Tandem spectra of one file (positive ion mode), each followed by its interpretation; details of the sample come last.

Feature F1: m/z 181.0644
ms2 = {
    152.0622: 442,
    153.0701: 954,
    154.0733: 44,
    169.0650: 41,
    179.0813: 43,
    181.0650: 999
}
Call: Ion C13H9O+, likely [M+H]+ of C13H8O; structure open. (p = 0.83). Retention 0.0 min. Energy setting: 55.
Chance of each structure for C13H8O [M+H]+: Fluorenone, O=C1c2ccccc2-c2ccccc21, p=0.44; Phenalen-1-one, O=C1C=Cc2cccc3cccc1c23, p=0.09; 2-phenylbicyclo[4.1.0]hepta-1(6),2,4-trien-7-one, O=c1c2cccc(-c3ccccc3)c12, p=0.03; none of these, p=0.44
Annotated peaks: 181.0650 C13H9O+ (precursor); 153.0701 C12H9+ (CO lost); 152.0622 C12H8+•

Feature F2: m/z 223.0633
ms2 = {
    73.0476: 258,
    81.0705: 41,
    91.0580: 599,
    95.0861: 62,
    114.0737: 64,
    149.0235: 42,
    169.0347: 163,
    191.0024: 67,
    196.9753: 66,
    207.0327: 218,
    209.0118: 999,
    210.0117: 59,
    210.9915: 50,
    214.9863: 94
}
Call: Likely metal adduct ion. (p = 0.55). Retention 0.0 min. Energy setting: 55.

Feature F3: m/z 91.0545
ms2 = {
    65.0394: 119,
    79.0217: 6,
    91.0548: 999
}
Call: Ion formula C7H7+; adduct and structure open. May be an in-source fragment. (p = 0.98). Retention 0.0 min. Energy setting: 55.
Annotated peaks: 91.0548 C7H7+ (precursor); 65.0394 C5H5+ (C2H2 lost)

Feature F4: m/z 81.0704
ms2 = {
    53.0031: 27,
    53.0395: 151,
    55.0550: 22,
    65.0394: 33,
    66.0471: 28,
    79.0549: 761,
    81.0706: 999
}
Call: Losses from the precursor: C2H4 to 53.0395. Low-mass fragments fit 79.0549 C6H7+. No confident formula. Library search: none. Retention 0.0 min. Energy setting: 55.

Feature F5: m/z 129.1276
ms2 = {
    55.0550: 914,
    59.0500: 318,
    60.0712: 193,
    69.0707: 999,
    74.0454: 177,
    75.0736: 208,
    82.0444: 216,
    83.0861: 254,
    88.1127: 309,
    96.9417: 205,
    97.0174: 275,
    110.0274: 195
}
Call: Ion C8H17O+, likely [M+H]+ of C8H16O; structure open. A better scan would help confirm this. (p = 0.90). Retention 0.0 min. Energy setting: 55.
Annotated peaks: 83.0861 C6H11+ (C2H6O lost); 69.0707 C5H9+ (C3H8O lost); 59.0500 C3H7O+ (C5H10 lost); 55.0550 C4H7+ (C4H10O lost)

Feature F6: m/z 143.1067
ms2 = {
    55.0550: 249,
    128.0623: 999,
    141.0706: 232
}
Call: Ion C8H15O2+, likely [M+H]+ of C8H14O2; structure open. Some main peaks are unassigned, so the spectrum may be mixed. Retention 0.1 min. Energy setting: 55.

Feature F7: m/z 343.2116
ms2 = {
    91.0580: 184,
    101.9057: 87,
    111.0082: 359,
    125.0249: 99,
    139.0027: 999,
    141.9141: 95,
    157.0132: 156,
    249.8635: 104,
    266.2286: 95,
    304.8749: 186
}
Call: Ion formula C18H31O6+; adduct and structure open. A better scan would help confirm this. (p = 0.95). Retention 0.1 min. Energy setting: 55.
Chance of each structure for C18H32O7 [M+H-H2O]+: Tributyl citrate, CCCCOC(=O)CC(O)(CC(=O)OCCCC)C(=O)OCCCC, p=0.30; none of these, p=0.70
Annotated peaks: 157.0132 C6H5O5+; 111.0082 C5H3O3+

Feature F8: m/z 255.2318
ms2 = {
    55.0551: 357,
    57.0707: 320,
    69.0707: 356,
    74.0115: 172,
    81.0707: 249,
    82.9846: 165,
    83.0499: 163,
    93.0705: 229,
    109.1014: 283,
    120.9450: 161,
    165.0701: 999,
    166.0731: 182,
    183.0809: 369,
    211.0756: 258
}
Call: Ion formula C16H31O2+; adduct and structure open. A better scan would help confirm this. Some main peaks are unassigned, so the spectrum may be mixed. Retention 0.1 min. Energy setting: 55.

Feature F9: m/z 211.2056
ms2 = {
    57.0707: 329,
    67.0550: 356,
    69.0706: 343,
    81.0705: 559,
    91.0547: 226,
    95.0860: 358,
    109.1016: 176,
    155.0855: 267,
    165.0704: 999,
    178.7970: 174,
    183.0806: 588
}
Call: Ion C14H27O+, likely [M+H]+ of C14H26O; structure open. Retention 0.1 min. Energy setting: 55.

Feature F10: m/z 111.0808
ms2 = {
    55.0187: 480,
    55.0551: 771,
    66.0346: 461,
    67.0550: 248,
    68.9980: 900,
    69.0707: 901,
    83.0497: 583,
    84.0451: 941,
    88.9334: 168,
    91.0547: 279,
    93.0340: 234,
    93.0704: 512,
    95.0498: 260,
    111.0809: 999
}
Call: Ion C7H11O+, likely [M+H]+ of C7H10O; structure open. (p = 0.76) The spectrum may be mixed. Retention 0.1 min. Energy setting: 55.
Annotated peaks: 111.0809 C7H11O+ (precursor); 95.0498 C6H7O+ (CH4 lost); 93.0704 C7H9+ (H2O lost); 83.0497 C5H7O+ (C2H4 lost); 69.0707 C5H9+ (C2H2O lost); 67.0550 C5H7+ (C2H4O lost); 55.0551 C4H7+ (C3H4O lost); 55.0187 C3H3O+ (C4H8 lost)

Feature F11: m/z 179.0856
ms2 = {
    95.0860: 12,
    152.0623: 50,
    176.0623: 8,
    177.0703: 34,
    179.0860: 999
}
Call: Ion formula C14H11+; adduct and structure open. May be an in-source fragment. Retention 0.1 min. Energy setting: 55.

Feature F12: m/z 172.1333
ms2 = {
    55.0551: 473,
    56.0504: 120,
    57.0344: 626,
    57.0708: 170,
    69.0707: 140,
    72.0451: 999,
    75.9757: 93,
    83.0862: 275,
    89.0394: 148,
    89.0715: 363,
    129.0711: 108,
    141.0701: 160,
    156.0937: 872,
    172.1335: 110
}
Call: Ion C9H18NO2+, likely [M+H]+ of C9H17NO2; structure open. (p = 0.71). Retention 0.1 min. Energy setting: 55.
Annotated peaks: 172.1335 C9H18NO2+ (precursor); 89.0394 C7H5+ (C2H13NO2 lost); 83.0862 C6H11+ (C3H7NO2 lost); 72.0451 C3H6NO+; 69.0707 C5H9+; 57.0708 C4H9+; 57.0344 C3H5O+; 56.0504 C3H6N+; 55.0551 C4H7+

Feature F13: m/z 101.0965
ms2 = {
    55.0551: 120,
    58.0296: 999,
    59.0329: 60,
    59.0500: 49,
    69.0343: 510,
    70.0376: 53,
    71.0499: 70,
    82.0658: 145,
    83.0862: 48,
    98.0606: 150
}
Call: Tentative composition C6H13O+. This spectrum alone may not be enough to confirm it. The spectrum may be mixed. Retention 0.1 min. Energy setting: 55.

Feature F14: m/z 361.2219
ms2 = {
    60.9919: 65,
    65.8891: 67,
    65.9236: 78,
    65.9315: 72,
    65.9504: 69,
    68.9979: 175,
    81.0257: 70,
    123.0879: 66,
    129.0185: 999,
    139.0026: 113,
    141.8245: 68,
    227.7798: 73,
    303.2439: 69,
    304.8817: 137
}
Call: Likely Tributyl citrate, CCCCOC(=O)CC(O)(CC(=O)OCCCC)C(=O)OCCCC or a close isomer (C18H32O7, [M+H]+). (p = 0.88). Retention 0.1 min. Energy setting: 55.
Chance of each structure for C18H32O7 [M+H]+: Tributyl citrate, CCCCOC(=O)CC(O)(CC(=O)OCCCC)C(=O)OCCCC, p=0.39; tris(2-methylpropyl) 2-hydroxypropane-1,2,3-tricarboxylate, CC(C)COC(=O)CC(O)(CC(=O)OCC(C)C)C(=O)OCC(C)C, p=0.09; CCCCCOC(=O)CC(O)(CC(=O)OCC)C(=O)OCCCCC, p=0.04; CCCCCOC(=O)CC(O)(CC(=O)OCCCCC)C(=O)OCC, p=0.03; none of these, p=0.45
Annotated peaks: 129.0185 C5H5O4+; 68.9979 C3HO2+; 60.9919 CHO3+

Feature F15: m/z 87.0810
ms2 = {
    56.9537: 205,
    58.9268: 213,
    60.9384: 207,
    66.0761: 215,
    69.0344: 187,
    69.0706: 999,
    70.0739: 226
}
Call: Losses from the precursor: H2O to 69.0706. Low-mass fragments fit 69.0706 C5H9+. No confident formula. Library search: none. Retention 0.1 min. Energy setting: 55.

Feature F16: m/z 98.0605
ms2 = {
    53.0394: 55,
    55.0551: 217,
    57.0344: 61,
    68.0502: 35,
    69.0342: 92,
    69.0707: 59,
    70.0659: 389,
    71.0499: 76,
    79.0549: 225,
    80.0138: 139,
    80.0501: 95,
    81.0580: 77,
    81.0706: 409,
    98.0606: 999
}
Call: Losses from the precursor: H2O to 80.0501, HCN to 71.0499, CO to 70.0659, HNCO to 55.0551. Low-mass fragments fit 80.0501 C5H6N+, 71.0499 C4H7O+, 70.0659 C4H8N+, 69.0342 C4H5O+, 68.0502 C4H6N+. Commonly read as 70.0659 (proline immonium), though other structures fit. No confident formula. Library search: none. Retention 0.1 min. Energy setting: 55.

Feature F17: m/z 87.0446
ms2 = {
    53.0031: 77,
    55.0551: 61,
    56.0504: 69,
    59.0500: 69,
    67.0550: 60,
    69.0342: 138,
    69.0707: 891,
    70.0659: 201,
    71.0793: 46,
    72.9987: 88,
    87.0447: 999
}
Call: Low-mass fragments fit 69.0342 C4H5O+. No confident formula. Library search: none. The spectrum may be mixed. Retention 0.1 min. Energy setting: 55.

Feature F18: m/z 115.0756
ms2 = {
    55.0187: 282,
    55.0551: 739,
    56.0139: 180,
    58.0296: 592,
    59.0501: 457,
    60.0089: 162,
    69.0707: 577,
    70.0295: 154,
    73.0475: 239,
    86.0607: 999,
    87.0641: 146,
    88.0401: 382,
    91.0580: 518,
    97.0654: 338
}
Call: Tentative composition C6H11O2+. Some main peaks are unassigned, so the spectrum may be mixed. The spectrum may be mixed. Retention 0.1 min. Energy setting: 55.

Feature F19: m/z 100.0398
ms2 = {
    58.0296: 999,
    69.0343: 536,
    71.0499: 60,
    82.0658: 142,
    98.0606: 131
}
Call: Tentative composition C4H6NO2+. (p = 0.63) The spectrum may be mixed. Retention 0.1 min. Energy setting: 55.
Annotated peaks: 58.0296 C2H4NO+ (C2H2O lost)

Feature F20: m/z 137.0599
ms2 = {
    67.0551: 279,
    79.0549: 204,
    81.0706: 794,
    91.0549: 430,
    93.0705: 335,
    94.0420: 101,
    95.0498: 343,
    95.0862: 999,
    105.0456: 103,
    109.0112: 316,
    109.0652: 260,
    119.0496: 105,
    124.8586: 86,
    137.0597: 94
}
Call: Ion C8H9O2+, likely [M+H]+ of C8H8O2; structure open. (p = 0.78) The spectrum may be mixed. Retention 0.1 min. Energy setting: 55.
Chance of each structure for C8H8O2 [M+H]+: Phenylacetic acid, O=C(O)Cc1ccccc1, p=0.10; 4-Hydroxyphenylacetaldehyde, O=CCc1ccc(O)cc1, p=0.04; none of these, p=0.86
Annotated peaks: 137.0597 C8H9O2+ (precursor); 119.0496 C8H7O+ (H2O lost); 109.0652 C7H9O+ (CO lost); 95.0498 C6H7O+ (C2H2O lost); 94.0420 C6H6O+•; 93.0705 C7H9+ (CO2 lost); 91.0549 C7H7+ (CH2O2 lost); 81.0706 C6H9+ (C2O2 lost); 79.0549 C6H7+ (C2H2O2 lost); 67.0551 C5H7+ (C3H2O2 lost)

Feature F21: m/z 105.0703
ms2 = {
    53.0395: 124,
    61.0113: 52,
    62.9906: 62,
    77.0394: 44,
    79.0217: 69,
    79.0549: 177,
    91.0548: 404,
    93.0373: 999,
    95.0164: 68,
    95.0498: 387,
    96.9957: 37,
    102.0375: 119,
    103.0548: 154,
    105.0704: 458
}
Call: Ion formula C8H9+; adduct and structure open. May be an in-source fragment. Some main peaks are unassigned, so the spectrum may be mixed. Retention 0.2 min. Energy setting: 55.

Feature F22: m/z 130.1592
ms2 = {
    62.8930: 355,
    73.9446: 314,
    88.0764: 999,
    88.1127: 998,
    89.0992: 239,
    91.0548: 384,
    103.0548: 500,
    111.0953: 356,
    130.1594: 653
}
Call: Tentative composition C8H20N+. Retention 0.2 min. Energy setting: 55.

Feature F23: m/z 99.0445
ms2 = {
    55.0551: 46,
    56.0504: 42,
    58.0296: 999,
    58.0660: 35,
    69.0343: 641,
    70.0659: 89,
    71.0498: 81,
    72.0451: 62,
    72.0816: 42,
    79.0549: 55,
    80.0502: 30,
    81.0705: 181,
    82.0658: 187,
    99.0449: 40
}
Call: Losses from the precursor: CH2O to 69.0343. Low-mass fragments fit 71.0498 C4H7O+, 69.0343 C4H5O+. No confident formula. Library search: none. The spectrum may be mixed. Retention 0.2 min. Energy setting: 55.

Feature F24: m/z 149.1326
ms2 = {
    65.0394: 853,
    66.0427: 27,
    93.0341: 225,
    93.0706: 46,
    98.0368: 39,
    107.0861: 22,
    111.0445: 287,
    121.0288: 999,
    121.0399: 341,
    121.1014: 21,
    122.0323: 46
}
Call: Ion formula C11H17+; adduct and structure open. This ion alone may not settle the call. The spectrum may be mixed. Retention 0.2 min. Energy setting: 55.

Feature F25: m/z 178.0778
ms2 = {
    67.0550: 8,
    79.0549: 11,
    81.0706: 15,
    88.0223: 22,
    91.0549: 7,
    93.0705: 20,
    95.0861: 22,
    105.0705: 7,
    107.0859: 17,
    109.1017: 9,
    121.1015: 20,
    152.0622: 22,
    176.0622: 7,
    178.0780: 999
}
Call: No confident formula. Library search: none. Retention 0.2 min. Energy setting: 55.

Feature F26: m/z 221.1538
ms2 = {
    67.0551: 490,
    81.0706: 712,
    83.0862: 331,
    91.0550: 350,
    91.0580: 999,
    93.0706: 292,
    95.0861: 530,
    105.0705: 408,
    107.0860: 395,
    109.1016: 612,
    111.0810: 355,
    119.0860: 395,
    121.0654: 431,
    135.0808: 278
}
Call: Ion formula C14H21O2+; adduct and structure open. (p = 0.99) The spectrum may be mixed. Retention 0.2 min. Energy setting: 55.
Annotated peaks: 135.0808 C9H11O+ (C5H10O lost); 121.0654 C8H9O+; 119.0860 C9H11+; 111.0810 C7H11O+; 109.1016 C8H13+; 107.0860 C8H11+; 105.0705 C8H9+; 95.0861 C7H11+; 93.0706 C7H9+; 91.0550 C7H7+; 83.0862 C6H11+; 81.0706 C6H9+; 67.0551 C5H7+

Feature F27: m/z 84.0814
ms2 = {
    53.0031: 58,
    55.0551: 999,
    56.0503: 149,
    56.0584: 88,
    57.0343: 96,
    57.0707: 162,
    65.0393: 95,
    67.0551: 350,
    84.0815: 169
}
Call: Ion C5H10N+, likely [M+H]+ of C5H9N; structure open. (p = 0.72). Retention 0.2 min. Energy setting: 55.
Chance of each structure for C5H9N [M+H]+: 1,2,3,6-Tetrahydropyridine, C1=CCNCC1, p=0.10; none of these, p=0.90
Annotated peaks: 84.0815 C5H10N+ (precursor); 67.0551 C5H7+ (NH3 lost); 57.0707 C4H9+ (HCN lost); 56.0503 C3H6N+ (C2H4 lost); 55.0551 C4H7+ (CH3N lost)

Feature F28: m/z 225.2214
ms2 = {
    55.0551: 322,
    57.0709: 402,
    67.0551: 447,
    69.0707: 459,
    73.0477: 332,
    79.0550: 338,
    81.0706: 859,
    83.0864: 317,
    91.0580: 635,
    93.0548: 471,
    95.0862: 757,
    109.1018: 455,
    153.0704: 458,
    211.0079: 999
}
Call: Ion C15H29O+, likely [M+H]+ of C15H28O; structure open. (p = 0.88) The spectrum may be mixed. Retention 0.2 min. Energy setting: 55.
Annotated peaks: 109.1018 C8H13+; 95.0862 C7H11+; 83.0864 C6H11+; 81.0706 C6H9+; 79.0550 C6H7+; 69.0707 C5H9+; 67.0551 C5H7+; 57.0709 C4H9+; 55.0551 C4H7+

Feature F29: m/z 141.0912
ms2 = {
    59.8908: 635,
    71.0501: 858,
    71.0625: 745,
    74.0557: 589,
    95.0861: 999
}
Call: Ion formula C8H13O2+; adduct and structure open. Retention 0.2 min. Energy setting: 55.

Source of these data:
Organism: Bacteroides thetaiotaomicron
MS platform: Thermo Q-Exactive HF
Treatment: 13C-labelled inulin tracer
Material: microbial cells
Time: 24 h
Strain: ATCC 29148
Method: Fmoc-derivatization-LC-HRMS
Run details: sample source: Bacteroides thetaiotaomicron cells
Project: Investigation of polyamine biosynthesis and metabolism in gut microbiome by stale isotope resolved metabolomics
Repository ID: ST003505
